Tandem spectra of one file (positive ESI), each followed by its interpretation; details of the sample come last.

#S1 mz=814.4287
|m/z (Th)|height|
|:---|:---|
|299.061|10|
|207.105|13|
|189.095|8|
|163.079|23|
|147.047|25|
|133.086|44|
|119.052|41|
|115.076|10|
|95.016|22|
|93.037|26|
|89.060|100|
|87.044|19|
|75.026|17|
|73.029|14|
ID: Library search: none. No formula scored well. Small ions: 133.086 C6H13O3+, 115.076 C6H11O2+, 89.060 C4H9O2+, 87.044 C4H7O2+, 73.029 C3H5O2+. Possible markers: 133.086 (polyethylene glycol unit), 89.060 (polyethylene glycol unit). Observed at 5.3 min.

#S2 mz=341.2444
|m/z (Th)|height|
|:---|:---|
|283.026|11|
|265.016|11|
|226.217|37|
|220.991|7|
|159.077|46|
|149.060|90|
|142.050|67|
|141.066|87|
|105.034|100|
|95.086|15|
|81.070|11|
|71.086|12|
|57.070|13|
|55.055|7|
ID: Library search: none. Tentative formulas, best first: C18H33N2O4+ (score 0.42, explains 85%). Small ions: 159.077 C6H11N2O3+, 142.050 C6H8NO3+, 141.066 C6H9N2O2+, 95.086 C7H11+, 81.070 C6H9+, 71.086 C5H11+, 57.070 C4H9+, 55.055 C4H7+. Observed at 4.9 min.

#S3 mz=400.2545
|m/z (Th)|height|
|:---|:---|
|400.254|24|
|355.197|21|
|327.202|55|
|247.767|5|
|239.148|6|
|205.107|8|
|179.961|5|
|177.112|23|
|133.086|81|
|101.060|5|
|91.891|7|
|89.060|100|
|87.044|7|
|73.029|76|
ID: Best ion formula, uncertain: C17H38NO9+. Observed at 2.5 min.
Possible structures for C17H34O9 [M+NH4]+ (probability): 0.46 CCOC(=O)CCOCCOCCOCCOCCOCCOCCO; 0.54 something else
Fragment ions: 400.254 precursor; 355.197 C15H31O9+ loss of C2H7N; 327.202 C14H31O8+ loss of C3H7NO; 239.148 C10H23O6+; 205.107 C9H17O5+; 177.112 C8H17O4+; 133.086 C6H13O3+; 101.060 C5H9O2+; 89.060 C4H9O2+; 87.044 C4H7O2+; 73.029 C3H5O2+

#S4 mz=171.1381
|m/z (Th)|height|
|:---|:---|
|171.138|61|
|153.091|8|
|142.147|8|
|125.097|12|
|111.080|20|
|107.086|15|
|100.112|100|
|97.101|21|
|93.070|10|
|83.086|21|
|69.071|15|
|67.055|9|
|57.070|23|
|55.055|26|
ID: Ion C10H19O2+, likely [M+H]+ of C10H18O2; structure open. Observed at 4.4 min.
Fragment ions: 171.138 precursor; 125.097 C8H13O+ loss of C2H6O; 111.080 C7H11O+ loss of C3H8O; 107.086 C8H11+ loss of C2H8O2; 97.101 C7H13+ loss of C3H6O2; 93.070 C7H9+ loss of C3H10O2; 83.086 C6H11+ loss of C4H8O2; 69.071 C5H9+; 67.055 C5H7+; 57.070 C4H9+; 55.055 C4H7+

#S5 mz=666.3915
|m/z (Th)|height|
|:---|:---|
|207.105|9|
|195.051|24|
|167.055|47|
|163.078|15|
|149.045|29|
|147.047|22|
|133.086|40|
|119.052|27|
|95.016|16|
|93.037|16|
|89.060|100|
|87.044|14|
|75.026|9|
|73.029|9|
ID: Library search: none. No formula scored well. Small ions: 149.045 C5H9O5+, 133.086 C6H13O3+, 89.060 C4H9O2+, 87.044 C4H7O2+, 73.029 C3H5O2+. Possible markers: 133.086 (polyethylene glycol unit), 89.060 (polyethylene glycol unit). Observed at 4.1 min.

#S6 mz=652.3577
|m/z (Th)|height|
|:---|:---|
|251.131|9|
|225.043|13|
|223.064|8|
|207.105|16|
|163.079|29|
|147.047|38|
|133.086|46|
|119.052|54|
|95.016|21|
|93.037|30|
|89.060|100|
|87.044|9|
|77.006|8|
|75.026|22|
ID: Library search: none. No formula scored well. Small ions: 133.086 C6H13O3+, 89.060 C4H9O2+, 87.044 C4H7O2+. Possible markers: 133.086 (polyethylene glycol unit), 89.060 (polyethylene glycol unit). Observed at 4.7 min.

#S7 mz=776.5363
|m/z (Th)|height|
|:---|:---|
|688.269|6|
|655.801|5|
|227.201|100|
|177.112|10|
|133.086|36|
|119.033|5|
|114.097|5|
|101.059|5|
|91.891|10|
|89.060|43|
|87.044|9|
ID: Best ion formula, uncertain: C37H78NO15+. Observed at 5.3 min.
Possible structures for C37H74O15 [M+NH4]+ (probability): 0.05 CCCCCCCCCCCC(=O)OCCOCCOCCOCCOCC(O)COCCOCCOCCOCCOCCOCCOCCO (in silico); 0.03 CCCCCCCCCCCC(=O)OCCOCCOCCOCCOCCOCCOCCOCC(O)COCCOCCOCCOCCO (in silico); 0.03 CCCCCCCCCCCC(=O)OCCOCCOCCOCCOCCOCCOCCOCCOCCOCCOCCOCC(O)CO (in silico); 0.89 something else
Fragment ions: 227.201 C14H27O2+; 177.112 C8H17O4+; 133.086 C6H13O3+; 119.033 C4H7O4+; 101.059 C5H9O2+; 89.060 C4H9O2+; 87.044 C4H7O2+

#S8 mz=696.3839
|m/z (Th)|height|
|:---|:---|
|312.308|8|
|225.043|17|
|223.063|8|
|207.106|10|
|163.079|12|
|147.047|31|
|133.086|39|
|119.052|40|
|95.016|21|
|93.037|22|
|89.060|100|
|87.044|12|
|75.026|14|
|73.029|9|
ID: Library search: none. No formula scored well. Small ions: 133.086 C6H13O3+, 89.060 C4H9O2+, 87.044 C4H7O2+, 73.029 C3H5O2+. Possible markers: 133.086 (polyethylene glycol unit), 89.060 (polyethylene glycol unit). Observed at 4.7 min.

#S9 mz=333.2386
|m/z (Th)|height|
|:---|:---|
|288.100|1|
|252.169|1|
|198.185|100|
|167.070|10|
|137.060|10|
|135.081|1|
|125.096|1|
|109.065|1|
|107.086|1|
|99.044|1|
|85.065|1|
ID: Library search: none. Tentative formulas, best first: C16H33N2O5+ (score 0.82, explains 96%). The first would be C16H32N2O5 as [M+H]+. Assuming C16H33N2O5+: main product ions: 198.185 C12H24NO+, 167.070 C9H11O3+, 137.060 C8H9O2+. Observed at 3.9 min.

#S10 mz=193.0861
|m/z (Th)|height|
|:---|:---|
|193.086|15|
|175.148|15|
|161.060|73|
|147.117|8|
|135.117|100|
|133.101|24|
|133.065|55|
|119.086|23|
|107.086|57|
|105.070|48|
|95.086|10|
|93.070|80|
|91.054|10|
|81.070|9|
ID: The ion is C11H13O3+. Observed at 3.9 min.
Fragment ions: 193.086 precursor; 161.060 C10H9O2+ loss of CH4O; 133.065 C9H9O+ loss of C2H4O2; 119.086 C9H11+ loss of C2H2O3; 107.086 C8H11+ loss of C3H2O3; 105.070 C8H9+ loss of C3H4O3; 95.086 C7H11+ loss of C4H2O3; 93.070 C7H9+; 91.054 C7H7+; 81.070 C6H9+

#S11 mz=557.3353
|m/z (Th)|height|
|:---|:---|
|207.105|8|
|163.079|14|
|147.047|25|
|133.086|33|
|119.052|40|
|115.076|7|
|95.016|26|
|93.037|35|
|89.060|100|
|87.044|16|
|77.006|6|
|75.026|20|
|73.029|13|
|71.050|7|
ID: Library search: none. Tentative formulas, best first: C26H53O10S+ (score 0.08, explains 98%). Small ions: 133.086 C6H13O3+, 115.076 C6H11O2+, 89.060 C4H9O2+, 87.044 C4H7O2+, 73.029 C3H5O2+, 71.050 C4H7O+. Possible markers: 133.086 (polyethylene glycol unit), 89.060 (polyethylene glycol unit). Observed at 3.3 min.

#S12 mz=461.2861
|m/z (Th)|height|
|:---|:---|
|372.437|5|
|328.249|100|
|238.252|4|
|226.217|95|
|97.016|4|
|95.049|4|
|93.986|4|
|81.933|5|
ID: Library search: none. Tentative formulas, best first: C22H41N2O8+ (score 0.48, explains 74%). Observed at 4.1 min.

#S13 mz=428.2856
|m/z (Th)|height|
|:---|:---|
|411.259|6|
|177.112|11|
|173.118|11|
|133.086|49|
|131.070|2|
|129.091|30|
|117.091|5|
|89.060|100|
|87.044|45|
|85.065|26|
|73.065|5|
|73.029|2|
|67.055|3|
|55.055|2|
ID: [M+NH4]+ of C19H38O9; best candidate, uncertain: C=CCOCCOCCOCCOCCOCCOCCOCCOCCO. Likely class: Organooxygen compounds. Observed at 3.0 min.
Possible structures for C19H38O9 [M+NH4]+ (probability): 0.62 C=CCOCCOCCOCCOCCOCCOCCOCCOCCO; 0.05 C=C(C)OCCOCCOCCOCCOCCOCCOCCOCCO; 0.33 something else
Fragment ions: 411.259 C19H39O9+ loss of NH3; 177.112 C8H17O4+; 173.118 C9H17O3+; 133.086 C6H13O3+; 129.091 C7H13O2+; 117.091 C6H13O2+; 89.060 C4H9O2+; 87.044 C4H7O2+; 85.065 C5H9O+; 73.065 C4H9O+

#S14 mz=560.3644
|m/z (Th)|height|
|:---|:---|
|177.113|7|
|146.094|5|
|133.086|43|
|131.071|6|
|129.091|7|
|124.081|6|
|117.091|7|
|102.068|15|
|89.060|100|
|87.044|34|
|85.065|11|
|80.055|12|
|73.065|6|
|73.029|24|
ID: Ion C25H54NO12+, likely [M+NH4]+ of C25H50O12; structure open. Observed at 3.2 min.
Possible structures for C25H50O12 [M+NH4]+ (probability): 0.12 COC(=O)CCOCCOCCOCCOCCOCCOCCOCCOCCOCCOC(C)C; 0.11 CC(C)(C)OC(=O)CCOCCOCCOCCOCCOCCOCCOCCOCCOCCO; 0.09 C=CCOCCOCCOCCOCCOCCOCCOCCOCCOCCOCCOCCO; 0.03 OCCOCCOCCOCCOCCOCCOCCOCCOCCOCCOC1CCCCO1; 0.65 something else
Fragment ions: 177.113 C8H17O4+; 133.086 C6H13O3+; 131.071 C6H11O3+; 129.091 C7H13O2+; 117.091 C6H13O2+; 89.060 C4H9O2+; 87.044 C4H7O2+; 85.065 C5H9O+; 73.065 C4H9O+; 73.029 C3H5O2+

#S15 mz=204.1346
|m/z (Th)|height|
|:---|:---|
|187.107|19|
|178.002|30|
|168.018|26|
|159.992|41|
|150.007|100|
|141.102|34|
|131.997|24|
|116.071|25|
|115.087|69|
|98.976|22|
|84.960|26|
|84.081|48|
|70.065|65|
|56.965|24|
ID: Ion C8H18N3O3+, likely [M+H]+ of C8H17N3O3; structure open. Observed at 0.2 min.

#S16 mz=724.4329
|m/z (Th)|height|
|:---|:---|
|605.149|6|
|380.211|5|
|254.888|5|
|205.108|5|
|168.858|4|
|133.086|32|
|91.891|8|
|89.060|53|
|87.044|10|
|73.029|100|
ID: Ion C31H66NO17+, likely [M+NH4]+ of C31H62O17; structure open. Likely class: Carboxylic acids and derivatives. Observed at 3.1 min.
Possible structures for C31H62O17 [M+NH4]+ (probability): 0.15 O=C(O)CCOCCOCCOCCOCCOCCOCCOCCOCCOCCOCCOCCOCCOCCOCCO; 0.10 O=COCCOCCOCCOCCOCCOCCOCCOCCOCCOCCOCCOCCOCCOCCOCCO (in silico); 0.08 COC(=O)COCCOCCOCCOCCOCCOCCOCCOCCOCCOCCOCCOCCOCCOCCO; 0.67 something else
Fragment ions: 205.108 C9H17O5+; 133.086 C6H13O3+; 89.060 C4H9O2+; 87.044 C4H7O2+; 73.029 C3H5O2+

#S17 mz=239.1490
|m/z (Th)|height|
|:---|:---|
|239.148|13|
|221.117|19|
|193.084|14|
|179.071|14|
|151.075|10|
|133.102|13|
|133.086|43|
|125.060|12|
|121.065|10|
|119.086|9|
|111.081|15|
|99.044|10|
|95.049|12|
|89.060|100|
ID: Ion C10H23O6+, likely [M+H]+ of C10H22O6; structure open. Observed at 2.0 min.
Possible structures for C10H22O6 [M+H]+ (probability): 0.38 pentaethylene glycol, OCCOCCOCCOCCOCCO; 0.62 something else
Fragment ions: 239.148 precursor; 151.075 C9H11O2+ loss of CH12O4; 133.086 C6H13O3+; 125.060 C7H9O2+; 121.065 C8H9O+; 119.086 C9H11+; 111.081 C7H11O+; 99.044 C5H7O2+; 95.049 C6H7O+; 89.060 C4H9O2+

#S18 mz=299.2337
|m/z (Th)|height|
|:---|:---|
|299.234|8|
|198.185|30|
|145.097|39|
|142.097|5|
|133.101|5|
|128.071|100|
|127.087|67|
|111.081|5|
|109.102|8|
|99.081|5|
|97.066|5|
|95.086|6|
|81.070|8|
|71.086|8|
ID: Best ion formula, uncertain: C16H31N2O3+. Observed at 4.3 min.
Fragment ions: 299.234 precursor; 198.185 C12H24NO+; 145.097 C6H13N2O2+; 133.101 C10H13+; 128.071 C6H10NO2+; 127.087 C6H11N2O+; 111.081 C7H11O+; 109.102 C8H13+; 99.081 C6H11O+; 97.066 C6H9O+; 95.086 C7H11+; 81.070 C6H9+; 71.086 C5H11+

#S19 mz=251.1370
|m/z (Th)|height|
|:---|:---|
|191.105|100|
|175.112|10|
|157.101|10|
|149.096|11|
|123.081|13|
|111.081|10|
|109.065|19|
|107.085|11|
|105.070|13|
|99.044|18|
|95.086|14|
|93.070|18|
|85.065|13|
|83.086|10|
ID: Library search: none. No formula scored well. Small ions: 149.096 C10H13O+, 123.081 C8H11O+, 111.081 C7H11O+, 109.065 C7H9O+, 107.085 C8H11+, 99.044 C5H7O2+, 95.086 C7H11+, 93.070 C7H9+, 85.065 C5H9O+, 83.086 C6H11+. Observed at 2.5 min.

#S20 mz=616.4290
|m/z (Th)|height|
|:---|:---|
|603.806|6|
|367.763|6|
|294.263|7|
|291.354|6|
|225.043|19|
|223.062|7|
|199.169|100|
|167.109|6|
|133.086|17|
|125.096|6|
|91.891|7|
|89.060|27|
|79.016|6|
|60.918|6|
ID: Ion C29H62NO12+, likely [M+NH4]+ of C29H58O12; structure open. Observed at 4.7 min.
Fragment ions: 199.169 C12H23O2+; 133.086 C6H13O3+; 125.096 C8H13O+; 89.060 C4H9O2+

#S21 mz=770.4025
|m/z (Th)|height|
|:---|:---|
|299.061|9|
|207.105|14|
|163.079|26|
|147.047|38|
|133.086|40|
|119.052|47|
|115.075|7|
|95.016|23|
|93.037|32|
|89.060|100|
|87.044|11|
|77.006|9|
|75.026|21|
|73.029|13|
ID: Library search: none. No formula scored well. Small ions: 133.086 C6H13O3+, 115.075 C6H11O2+, 89.060 C4H9O2+, 87.044 C4H7O2+, 73.029 C3H5O2+. Possible markers: 133.086 (polyethylene glycol unit), 89.060 (polyethylene glycol unit). Observed at 5.3 min.

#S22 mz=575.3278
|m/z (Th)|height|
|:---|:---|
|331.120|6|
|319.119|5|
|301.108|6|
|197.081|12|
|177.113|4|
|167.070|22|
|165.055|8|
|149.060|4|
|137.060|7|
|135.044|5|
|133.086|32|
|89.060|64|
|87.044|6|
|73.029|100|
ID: Ion C25H51O14+, likely [M+H]+ of C25H50O14; structure open. Likely class: Carboxylic acids and derivatives. Observed at 2.9 min.
Possible structures for C25H50O14 [M+H]+ (probability): 0.16 O=COCCOCCOCCOCCOCCOCCOCCOCCOCCOCCOCCOCCO (in silico); 0.06 O=C(O)CCOCCOCCOCCOCCOCCOCCOCCOCCOCCOCCOCCO; 0.04 COC(=O)COCCOCCOCCOCCOCCOCCOCCOCCOCCOCCOCCO; 0.74 something else
Fragment ions: 301.108 C17H17O5+; 197.081 C10H13O4+; 177.113 C8H17O4+; 167.070 C9H11O3+; 165.055 C9H9O3+; 137.060 C8H9O2+; 135.044 C8H7O2+; 133.086 C6H13O3+; 89.060 C4H9O2+; 87.044 C4H7O2+; 73.029 C3H5O2+

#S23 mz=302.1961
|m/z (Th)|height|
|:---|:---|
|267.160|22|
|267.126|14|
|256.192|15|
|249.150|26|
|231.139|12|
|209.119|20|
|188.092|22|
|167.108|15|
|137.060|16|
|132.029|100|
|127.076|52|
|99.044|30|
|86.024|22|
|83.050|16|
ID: Ion C15H28NO5+, likely [M+H]+ of C15H27NO5; structure open. Observed at 2.8 min.
Fragment ions: 267.160 C15H23O4+ loss of H2O + NH3; 188.092 C8H14NO4+; 167.108 C10H15O2+; 137.060 C8H9O2+; 132.029 C4H6NO4+; 127.076 C7H11O2+; 99.044 C5H7O2+; 86.024 C3H4NO2+; 83.050 C5H7O+

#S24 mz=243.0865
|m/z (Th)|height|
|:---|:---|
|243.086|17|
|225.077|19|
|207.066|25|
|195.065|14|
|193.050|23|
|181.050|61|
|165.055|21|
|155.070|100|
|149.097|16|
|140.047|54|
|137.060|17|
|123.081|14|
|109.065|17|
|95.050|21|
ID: [M+H]+ of C11H14O6; best candidate, uncertain: 2,3-dihydroxy-1-(4-hydroxy-3,5-dimethoxyphenyl)propan-1-one, COc1cc(C(=O)C(O)CO)cc(OC)c1O. Observed at 1.3 min.
Possible structures for C11H14O6 [M+H]+ (probability): 0.58 2,3-dihydroxy-1-(4-hydroxy-3,5-dimethoxyphenyl)propan-1-one, COc1cc(C(=O)C(O)CO)cc(OC)c1O; 0.03 methyl 2-hydroxy-2-(4-hydroxy-3,5-dimethoxyphenyl)acetate, COC(=O)C(O)c1cc(OC)c(O)c(OC)c1; 0.39 something else
Fragment ions: 243.086 precursor; 225.077 C11H13O5+ loss of H2O; 207.066 C11H11O4+ loss of 2 H2O; 195.065 C10H11O4+ loss of CH4O2; 193.050 C10H9O4+ loss of CH6O2; 181.050 C9H9O4+ loss of C2H6O2; 165.055 C9H9O3+ loss of C2H6O3; 155.070 C8H11O3+ loss of C3H4O3; 140.047 C7H8O3+•; 137.060 C8H9O2+; 123.081 C8H11O+; 109.065 C7H9O+; 95.050 C6H7O+

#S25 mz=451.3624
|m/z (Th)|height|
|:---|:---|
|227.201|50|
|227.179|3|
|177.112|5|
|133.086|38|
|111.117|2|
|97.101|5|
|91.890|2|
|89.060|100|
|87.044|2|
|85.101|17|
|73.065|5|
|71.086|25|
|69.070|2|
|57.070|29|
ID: [M+H]+ of C24H50O7; a weak lead is Hexaethylene glycol monododecyl ether, CCCCCCCCCCCCOCCOCCOCCOCCOCCOCCO or something close to it. Likely class: Organooxygen compounds. Observed at 5.3 min.
Possible structures for C24H50O7 [M+H]+ (probability): 0.54 Hexaethylene glycol monododecyl ether, CCCCCCCCCCCCOCCOCCOCCOCCOCCOCCO; 0.46 something else
Fragment ions: 227.201 C14H27O2+; 97.101 C7H13+; 85.101 C6H13+; 73.065 C4H9O+; 71.086 C5H11+; 57.070 C4H9+

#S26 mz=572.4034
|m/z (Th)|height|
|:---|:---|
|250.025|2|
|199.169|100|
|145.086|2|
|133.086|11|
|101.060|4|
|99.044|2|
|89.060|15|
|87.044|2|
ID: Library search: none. No formula scored well. Small ions: 133.086 C6H13O3+, 89.060 C4H9O2+. Observed at 4.8 min.

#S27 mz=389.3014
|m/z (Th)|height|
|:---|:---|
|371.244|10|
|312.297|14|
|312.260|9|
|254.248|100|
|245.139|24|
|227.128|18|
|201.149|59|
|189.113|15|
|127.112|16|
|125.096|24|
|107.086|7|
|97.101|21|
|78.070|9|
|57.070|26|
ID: Best ion formula, uncertain: C20H41N2O5+. Another ion of the same compound would help confirm this. Observed at 4.9 min.
Fragment ions: 254.248 C16H32NO+; 245.139 C12H21O5+; 201.149 C11H21O3+; 189.113 C9H17O4+; 127.112 C8H15O+; 125.096 C8H13O+; 107.086 C8H11+; 97.101 C7H13+; 57.070 C4H9+

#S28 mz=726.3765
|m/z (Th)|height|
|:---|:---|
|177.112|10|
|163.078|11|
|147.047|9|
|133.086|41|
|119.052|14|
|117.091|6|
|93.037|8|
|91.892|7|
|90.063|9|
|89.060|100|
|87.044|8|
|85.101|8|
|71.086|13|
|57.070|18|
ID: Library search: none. No formula scored well. Small ions: 133.086 C6H13O3+, 117.091 C6H13O2+, 89.060 C4H9O2+, 87.044 C4H7O2+, 85.101 C6H13+, 71.086 C5H11+, 57.070 C4H9+. Possible markers: 133.086 (polyethylene glycol unit), 89.060 (polyethylene glycol unit). Observed at 5.4 min.

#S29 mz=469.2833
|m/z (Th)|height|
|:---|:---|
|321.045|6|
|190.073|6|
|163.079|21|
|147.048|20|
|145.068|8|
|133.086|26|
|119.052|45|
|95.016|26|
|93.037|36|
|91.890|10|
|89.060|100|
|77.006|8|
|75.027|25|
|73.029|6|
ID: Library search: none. Tentative formulas, best first: C22H45O8S+ (score 0.19, explains 82%). Small ions: 133.086 C6H13O3+, 89.060 C4H9O2+, 73.029 C3H5O2+. Possible markers: 133.086 (polyethylene glycol unit), 89.060 (polyethylene glycol unit). Observed at 5.5 min.

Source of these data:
Source: Homo sapiens
Instrument: Q Exactive
Material: skin swab
Project: Pharm vs Control Skin study
Repository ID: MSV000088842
